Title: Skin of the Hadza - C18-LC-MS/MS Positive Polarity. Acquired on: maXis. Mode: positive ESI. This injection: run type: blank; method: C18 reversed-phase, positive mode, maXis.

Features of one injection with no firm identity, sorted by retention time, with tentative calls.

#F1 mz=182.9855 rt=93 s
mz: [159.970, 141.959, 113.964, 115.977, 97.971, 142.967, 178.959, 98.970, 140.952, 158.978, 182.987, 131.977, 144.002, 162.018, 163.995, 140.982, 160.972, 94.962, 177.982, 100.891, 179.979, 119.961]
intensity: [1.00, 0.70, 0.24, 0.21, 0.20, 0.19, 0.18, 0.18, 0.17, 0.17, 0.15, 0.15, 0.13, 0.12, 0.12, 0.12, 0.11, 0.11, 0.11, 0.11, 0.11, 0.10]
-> Reads as inorganic or metal-containing ion. (p = 0.80)

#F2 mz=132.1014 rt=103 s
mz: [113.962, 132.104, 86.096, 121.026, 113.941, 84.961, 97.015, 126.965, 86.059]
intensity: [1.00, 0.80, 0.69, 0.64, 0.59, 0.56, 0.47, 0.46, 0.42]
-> Best ion formula, uncertain: C6H14NO2+. Much of the strong signal is not assigned to this ion.

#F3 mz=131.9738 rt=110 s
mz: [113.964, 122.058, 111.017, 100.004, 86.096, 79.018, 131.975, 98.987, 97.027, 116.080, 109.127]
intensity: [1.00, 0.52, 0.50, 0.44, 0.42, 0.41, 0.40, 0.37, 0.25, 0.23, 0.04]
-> Losses from the precursor: H2O to 113.964. No formula scored well. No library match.

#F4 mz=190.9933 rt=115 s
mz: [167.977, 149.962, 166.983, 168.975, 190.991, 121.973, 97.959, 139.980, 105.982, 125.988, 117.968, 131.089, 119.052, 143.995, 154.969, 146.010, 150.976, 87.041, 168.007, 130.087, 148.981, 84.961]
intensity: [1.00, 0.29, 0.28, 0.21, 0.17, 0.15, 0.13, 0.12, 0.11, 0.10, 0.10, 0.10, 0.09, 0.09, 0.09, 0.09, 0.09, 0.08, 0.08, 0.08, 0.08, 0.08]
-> No formula scored well. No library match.

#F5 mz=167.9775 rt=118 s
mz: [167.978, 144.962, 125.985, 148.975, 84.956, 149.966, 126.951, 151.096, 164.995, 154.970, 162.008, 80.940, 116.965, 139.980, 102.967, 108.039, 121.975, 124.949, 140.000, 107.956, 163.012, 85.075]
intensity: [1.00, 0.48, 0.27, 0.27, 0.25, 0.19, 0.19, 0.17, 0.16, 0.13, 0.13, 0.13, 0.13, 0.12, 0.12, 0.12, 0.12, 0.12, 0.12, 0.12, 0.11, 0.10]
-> Losses from the precursor: H2O to 149.966, C2H4O2 to 107.956. No formula scored well. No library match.

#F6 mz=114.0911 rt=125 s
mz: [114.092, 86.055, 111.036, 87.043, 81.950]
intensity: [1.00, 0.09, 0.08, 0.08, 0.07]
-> Best ion formula, uncertain: C6H12NO+.

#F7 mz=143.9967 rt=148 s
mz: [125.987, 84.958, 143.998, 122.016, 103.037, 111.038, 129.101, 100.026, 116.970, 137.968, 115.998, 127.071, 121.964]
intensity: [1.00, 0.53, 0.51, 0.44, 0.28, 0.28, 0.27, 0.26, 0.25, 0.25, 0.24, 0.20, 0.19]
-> Reads as inorganic or metal-containing ion. A better scan would help confirm this. (p = 0.71)

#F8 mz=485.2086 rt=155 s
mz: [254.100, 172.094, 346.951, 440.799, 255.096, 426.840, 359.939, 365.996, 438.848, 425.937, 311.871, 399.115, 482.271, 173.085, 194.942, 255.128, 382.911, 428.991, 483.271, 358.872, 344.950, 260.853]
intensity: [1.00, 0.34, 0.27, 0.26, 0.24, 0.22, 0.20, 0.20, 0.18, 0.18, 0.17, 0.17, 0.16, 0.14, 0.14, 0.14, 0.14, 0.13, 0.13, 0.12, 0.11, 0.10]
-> Best ion formula, uncertain: C20H34N2NaO10+. Another ion of the same compound would help confirm this. Much of the strong signal is not assigned to this ion.

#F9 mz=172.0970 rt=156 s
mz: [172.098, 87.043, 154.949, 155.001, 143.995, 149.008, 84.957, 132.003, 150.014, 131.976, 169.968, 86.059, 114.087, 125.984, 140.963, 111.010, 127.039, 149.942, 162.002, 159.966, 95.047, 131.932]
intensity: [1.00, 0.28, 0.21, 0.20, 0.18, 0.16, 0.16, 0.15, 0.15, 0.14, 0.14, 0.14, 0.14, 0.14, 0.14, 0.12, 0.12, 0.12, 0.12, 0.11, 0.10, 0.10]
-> Best ion formula, uncertain: C8H14NO3+. Much of the strong signal is not assigned to this ion.

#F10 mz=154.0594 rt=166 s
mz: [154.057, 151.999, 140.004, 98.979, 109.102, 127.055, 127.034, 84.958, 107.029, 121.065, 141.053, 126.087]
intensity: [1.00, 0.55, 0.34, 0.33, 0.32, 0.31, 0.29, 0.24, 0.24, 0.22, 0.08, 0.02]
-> No formula scored well. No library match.

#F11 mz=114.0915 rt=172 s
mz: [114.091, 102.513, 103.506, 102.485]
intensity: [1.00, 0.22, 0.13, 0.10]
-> Ion formula C6H12NO+; adduct and structure open. A better scan would help confirm this.

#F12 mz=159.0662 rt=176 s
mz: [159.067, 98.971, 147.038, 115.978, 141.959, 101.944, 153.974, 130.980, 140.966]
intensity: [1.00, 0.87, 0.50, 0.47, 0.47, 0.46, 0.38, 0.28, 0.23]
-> Best ion formula, uncertain: C7H11O4+. A better scan would help confirm this. Much of the strong signal is not assigned to this ion.

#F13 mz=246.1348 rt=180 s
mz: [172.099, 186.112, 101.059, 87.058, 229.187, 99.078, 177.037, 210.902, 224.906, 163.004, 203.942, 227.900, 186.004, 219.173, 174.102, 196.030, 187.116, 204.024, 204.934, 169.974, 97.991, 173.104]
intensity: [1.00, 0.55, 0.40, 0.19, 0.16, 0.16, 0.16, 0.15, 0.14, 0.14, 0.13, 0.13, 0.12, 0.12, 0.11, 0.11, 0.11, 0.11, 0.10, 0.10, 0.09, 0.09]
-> Likely formula C11H19NO5 ([M+H]+, ion C11H20NO5+). Much of the strong signal is not assigned to this ion.

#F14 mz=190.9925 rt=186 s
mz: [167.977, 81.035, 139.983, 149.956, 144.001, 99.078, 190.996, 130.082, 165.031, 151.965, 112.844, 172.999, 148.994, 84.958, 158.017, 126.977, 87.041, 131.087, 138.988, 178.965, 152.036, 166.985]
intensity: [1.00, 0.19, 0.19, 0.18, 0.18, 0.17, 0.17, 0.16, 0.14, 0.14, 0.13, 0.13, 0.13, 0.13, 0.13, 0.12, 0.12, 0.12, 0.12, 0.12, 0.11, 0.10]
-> Losses from the precursor: CH2O2 + H2O to 126.977. No formula scored well. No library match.

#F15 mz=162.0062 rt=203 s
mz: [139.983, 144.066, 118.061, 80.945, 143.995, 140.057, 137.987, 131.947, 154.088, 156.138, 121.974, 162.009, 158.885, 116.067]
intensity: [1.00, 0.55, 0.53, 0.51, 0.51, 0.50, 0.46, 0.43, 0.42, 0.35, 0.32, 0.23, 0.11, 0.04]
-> Losses from the precursor: H2O to 143.995. No formula scored well. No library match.

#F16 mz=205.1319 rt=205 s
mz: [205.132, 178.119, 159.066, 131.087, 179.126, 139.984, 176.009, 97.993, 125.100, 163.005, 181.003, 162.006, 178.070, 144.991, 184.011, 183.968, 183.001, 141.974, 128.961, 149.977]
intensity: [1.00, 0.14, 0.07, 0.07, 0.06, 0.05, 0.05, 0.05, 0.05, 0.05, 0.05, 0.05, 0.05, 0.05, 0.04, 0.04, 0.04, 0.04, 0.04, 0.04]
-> Ion formula C10H18N2NaO+; adduct and structure open. Another ion of the same compound would help confirm this.

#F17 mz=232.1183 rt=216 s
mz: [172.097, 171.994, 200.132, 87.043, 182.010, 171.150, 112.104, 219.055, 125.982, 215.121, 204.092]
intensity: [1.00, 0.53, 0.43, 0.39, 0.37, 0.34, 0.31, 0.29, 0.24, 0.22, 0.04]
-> Best ion formula, uncertain: C10H18NO5+. Much of the strong signal is not assigned to this ion.

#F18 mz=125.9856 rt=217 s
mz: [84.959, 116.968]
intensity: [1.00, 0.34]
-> Reads as inorganic or metal-containing ion. (p = 0.80)

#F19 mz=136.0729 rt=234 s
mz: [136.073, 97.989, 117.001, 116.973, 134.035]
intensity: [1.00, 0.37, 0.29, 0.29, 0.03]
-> Best ion formula, uncertain: C6H11NNaO+. Another ion of the same compound would help confirm this.

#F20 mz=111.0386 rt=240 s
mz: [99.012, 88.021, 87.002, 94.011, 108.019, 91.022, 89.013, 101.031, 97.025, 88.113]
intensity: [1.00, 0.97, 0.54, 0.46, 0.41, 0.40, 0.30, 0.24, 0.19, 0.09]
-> Losses from the precursor: NH3 to 94.011. No formula scored well. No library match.

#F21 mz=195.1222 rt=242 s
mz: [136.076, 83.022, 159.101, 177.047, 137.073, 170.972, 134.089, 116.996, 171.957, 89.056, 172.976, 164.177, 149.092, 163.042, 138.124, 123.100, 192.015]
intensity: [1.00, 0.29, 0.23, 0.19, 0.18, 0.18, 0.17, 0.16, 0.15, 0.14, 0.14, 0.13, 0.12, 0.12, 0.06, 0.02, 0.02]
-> Losses from the precursor: 2 H2O to 159.101. Fragments with one fitting formula: 149.092 C5H13N2O3+. No formula scored well. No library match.

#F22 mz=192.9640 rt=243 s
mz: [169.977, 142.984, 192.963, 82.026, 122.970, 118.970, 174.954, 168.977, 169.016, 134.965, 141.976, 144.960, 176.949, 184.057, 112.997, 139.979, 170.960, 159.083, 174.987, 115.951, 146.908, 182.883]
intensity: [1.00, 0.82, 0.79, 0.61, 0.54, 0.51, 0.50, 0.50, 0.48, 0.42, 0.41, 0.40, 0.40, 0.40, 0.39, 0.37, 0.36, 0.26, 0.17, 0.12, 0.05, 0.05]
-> Losses from the precursor: H2O to 174.954, CH4S to 144.960, HPO3 to 112.997. No formula scored well. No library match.
